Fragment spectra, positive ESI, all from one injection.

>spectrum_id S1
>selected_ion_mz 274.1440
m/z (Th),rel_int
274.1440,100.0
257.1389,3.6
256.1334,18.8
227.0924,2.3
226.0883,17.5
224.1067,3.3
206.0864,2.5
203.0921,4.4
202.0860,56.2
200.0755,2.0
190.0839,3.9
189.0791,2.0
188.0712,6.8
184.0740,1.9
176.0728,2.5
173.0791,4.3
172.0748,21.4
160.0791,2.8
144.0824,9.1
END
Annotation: Ion formula probably C16H20NO3+. This scan alone may not settle the call. Observed at 4.8 min.
Assigned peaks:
  188.0712 C11H10NO2+ loss of C5H10O
  202.0860 C12H12NO2+ loss of C4H8O
  224.1067 C15H14NO+ loss of CH6O2
  256.1334 C16H18NO2+ loss of H2O
  274.1440 precursor
Structure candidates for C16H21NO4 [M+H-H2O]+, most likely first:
  Edulinine, COc1c(CC(O)C(C)(C)O)c(=O)n(C)c2ccccc12 0.16
  something else 0.84

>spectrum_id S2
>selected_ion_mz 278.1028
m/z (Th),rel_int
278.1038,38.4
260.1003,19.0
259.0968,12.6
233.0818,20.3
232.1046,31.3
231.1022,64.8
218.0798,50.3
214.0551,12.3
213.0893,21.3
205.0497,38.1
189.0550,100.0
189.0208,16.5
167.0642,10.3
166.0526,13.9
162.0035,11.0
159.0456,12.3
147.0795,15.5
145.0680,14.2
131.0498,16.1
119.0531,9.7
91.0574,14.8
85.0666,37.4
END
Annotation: Ion formula C14H16NO5+; adduct and structure open. Observed at 4.9 min.

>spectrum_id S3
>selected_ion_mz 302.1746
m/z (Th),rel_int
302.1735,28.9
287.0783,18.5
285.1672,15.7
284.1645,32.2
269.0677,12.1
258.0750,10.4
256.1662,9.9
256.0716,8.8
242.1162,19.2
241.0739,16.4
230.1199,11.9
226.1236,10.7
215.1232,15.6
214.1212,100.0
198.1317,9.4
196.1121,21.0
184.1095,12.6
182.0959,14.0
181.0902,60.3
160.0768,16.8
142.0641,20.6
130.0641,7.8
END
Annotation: Ion formula probably C18H24NO3+. This scan alone may not settle the call. Observed at 4.5 min.

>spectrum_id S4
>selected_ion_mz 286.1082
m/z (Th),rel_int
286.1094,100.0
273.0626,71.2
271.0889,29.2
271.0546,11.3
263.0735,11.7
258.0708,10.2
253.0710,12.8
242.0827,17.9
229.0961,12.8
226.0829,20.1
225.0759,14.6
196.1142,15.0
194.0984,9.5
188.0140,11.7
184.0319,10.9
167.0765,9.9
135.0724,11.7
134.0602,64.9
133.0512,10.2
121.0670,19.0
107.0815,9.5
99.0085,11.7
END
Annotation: Ion formula C16H16NO4+; adduct and structure open. This scan alone may not settle the call. Observed at 5.0 min.

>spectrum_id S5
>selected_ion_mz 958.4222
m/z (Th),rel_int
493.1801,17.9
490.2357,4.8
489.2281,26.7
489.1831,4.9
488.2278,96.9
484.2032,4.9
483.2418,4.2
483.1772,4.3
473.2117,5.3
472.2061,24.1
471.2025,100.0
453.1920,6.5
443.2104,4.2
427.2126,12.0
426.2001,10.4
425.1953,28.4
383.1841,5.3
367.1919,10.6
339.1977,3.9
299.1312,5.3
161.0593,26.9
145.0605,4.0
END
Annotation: [2M+NH4]+ of C26H30O8; probably Limonin, CC1(C)OC2CC(=O)OCC23C1CC(=O)C1(C)C3CCC2(C)C(c3ccoc3)OC(=O)C3OC321 or a near isomer. Another ion of the same compound would help confirm this. Observed at 4.9 min.
Assigned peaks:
  161.0593 C10H9O2+
  367.1919 C23H27O4+
  425.1953 C25H29O6+
  427.2126 C25H31O6+
  453.1920 C26H29O7+
  471.2025 C26H31O8+
  484.2032 C19H34NO13+
  488.2278 C26H34NO8+
  489.1831 C18H33O15+
  489.2281 C30H33O6+
  493.1801 C35H25O3+

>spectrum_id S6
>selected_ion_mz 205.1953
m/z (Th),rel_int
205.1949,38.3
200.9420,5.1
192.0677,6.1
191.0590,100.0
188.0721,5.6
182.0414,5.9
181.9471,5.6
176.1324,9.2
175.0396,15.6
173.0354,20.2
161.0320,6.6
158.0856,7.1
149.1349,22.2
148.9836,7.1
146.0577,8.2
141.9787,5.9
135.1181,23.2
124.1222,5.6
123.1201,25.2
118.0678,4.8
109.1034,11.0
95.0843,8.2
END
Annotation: Ion formula C15H25+; adduct and structure open. This scan alone may not settle the call. Some main peaks are unassigned, so the spectrum may be mixed. Observed at 4.8 min.

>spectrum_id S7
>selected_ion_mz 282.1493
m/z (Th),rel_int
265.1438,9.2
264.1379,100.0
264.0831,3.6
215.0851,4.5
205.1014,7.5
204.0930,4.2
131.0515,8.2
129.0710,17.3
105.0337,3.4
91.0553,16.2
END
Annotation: Likely formula C18H19NO2 ([M+H]+, ion C18H20NO2+). Observed at 4.8 min.
Assigned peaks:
  129.0710 C10H9+
  205.1014 C16H13+ loss of C2H7NO2
  215.0851 C17H11+ loss of CH9NO2
  264.1379 C18H18NO+ loss of H2O

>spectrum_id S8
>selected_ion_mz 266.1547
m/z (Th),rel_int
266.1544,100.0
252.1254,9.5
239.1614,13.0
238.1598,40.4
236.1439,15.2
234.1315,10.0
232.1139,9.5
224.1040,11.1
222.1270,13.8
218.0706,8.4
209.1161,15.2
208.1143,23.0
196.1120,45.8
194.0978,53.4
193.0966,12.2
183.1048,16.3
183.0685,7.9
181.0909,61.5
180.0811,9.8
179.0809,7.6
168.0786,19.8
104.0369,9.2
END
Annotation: Ion formula probably C18H20NO+. Possibly formed in the source. Observed at 4.4 min.

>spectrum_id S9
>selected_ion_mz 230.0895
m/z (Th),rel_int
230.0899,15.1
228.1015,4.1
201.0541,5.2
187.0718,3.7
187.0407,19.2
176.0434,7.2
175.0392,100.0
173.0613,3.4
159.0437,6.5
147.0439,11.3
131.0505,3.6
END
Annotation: Likely formula C14H12O3 ([M+H]+, ion C14H13O3+). Class: Coumarins and derivatives. The selected precursor is its M+1 isotope peak. Observed at 4.8 min.

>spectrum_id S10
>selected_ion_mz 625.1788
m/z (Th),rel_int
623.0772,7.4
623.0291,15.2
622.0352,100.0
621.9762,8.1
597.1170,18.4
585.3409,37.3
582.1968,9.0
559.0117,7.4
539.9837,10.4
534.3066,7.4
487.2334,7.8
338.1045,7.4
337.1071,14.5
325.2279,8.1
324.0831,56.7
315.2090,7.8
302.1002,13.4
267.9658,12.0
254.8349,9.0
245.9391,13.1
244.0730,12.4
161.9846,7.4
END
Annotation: Ion formula C32H30N2NaO10+; adduct and structure open. This scan alone may not settle the call. Some main peaks are unassigned, so the spectrum may be mixed. Observed at 5.0 min.

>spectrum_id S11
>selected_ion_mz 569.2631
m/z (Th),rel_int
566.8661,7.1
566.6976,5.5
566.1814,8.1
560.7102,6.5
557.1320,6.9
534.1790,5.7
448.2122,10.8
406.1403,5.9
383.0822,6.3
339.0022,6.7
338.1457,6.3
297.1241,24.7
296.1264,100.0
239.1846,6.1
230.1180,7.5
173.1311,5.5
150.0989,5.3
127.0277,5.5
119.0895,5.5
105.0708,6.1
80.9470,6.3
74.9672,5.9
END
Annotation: Ion formula probably C32H38N2NaO6+. Another ion of the same compound would help confirm this. Observed at 4.5 min.
Assigned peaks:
  105.0708 C8H9+
  127.0277 C6H4N2Na+
  230.1180 C14H16NO2+
  296.1264 C16H19NNaO3+
  297.1241 C17H17N2O3+
  448.2122 C27H30NO5+

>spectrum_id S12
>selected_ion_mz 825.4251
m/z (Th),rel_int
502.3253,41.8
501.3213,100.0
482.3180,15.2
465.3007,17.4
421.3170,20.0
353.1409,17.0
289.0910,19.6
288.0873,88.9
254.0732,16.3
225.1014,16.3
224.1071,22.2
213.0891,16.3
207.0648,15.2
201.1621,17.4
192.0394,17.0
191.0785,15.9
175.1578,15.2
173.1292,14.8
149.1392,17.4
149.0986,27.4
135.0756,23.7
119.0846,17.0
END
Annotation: Ion formula probably C42H65O16+. This scan alone may not settle the call. Observed at 4.5 min.

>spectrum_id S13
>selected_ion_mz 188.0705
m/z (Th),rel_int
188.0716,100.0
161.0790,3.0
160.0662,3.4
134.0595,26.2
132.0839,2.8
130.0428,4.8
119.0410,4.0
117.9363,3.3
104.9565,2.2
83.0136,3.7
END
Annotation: Ion formula C11H10NO2+; adduct and structure open. This scan alone may not settle the call. Observed at 4.9 min.
Assigned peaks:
  83.0136 C4H3O2+
  134.0595 C8H8NO+ loss of C3H2O
  188.0716 precursor

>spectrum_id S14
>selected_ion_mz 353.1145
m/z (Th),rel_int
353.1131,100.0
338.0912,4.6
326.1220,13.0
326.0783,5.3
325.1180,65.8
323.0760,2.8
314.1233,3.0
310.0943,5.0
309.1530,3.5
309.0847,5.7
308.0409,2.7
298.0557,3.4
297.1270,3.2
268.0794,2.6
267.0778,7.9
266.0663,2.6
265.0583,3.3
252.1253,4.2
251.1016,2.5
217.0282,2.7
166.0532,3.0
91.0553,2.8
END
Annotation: Formula candidates: C19H17N2O5+ 0.11. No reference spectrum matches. Observed at 4.9 min.

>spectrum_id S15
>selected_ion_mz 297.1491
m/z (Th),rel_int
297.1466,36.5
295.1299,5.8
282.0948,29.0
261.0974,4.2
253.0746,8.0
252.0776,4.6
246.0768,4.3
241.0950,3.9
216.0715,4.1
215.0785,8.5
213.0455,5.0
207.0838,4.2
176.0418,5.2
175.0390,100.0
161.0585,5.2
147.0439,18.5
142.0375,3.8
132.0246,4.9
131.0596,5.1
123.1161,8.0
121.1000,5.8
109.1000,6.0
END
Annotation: Likely formula C19H20O3 ([M+H]+, ion C19H21O3+). Observed at 4.9 min.
Assigned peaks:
  123.1161 C9H15+
  147.0439 C9H7O2+
  175.0390 C10H7O3+
  297.1466 precursor

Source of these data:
Species: Citrus sinensis
MS platform: maXis 4G
Preparation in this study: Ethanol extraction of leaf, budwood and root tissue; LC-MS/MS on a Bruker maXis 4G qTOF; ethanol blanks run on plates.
Extract: ethanol
Genotype: rootstock Swingle
Setting: orchard grove
Material: Roots
Strain: Valencia scion
Health: Sick
Disease rating: 4
Study: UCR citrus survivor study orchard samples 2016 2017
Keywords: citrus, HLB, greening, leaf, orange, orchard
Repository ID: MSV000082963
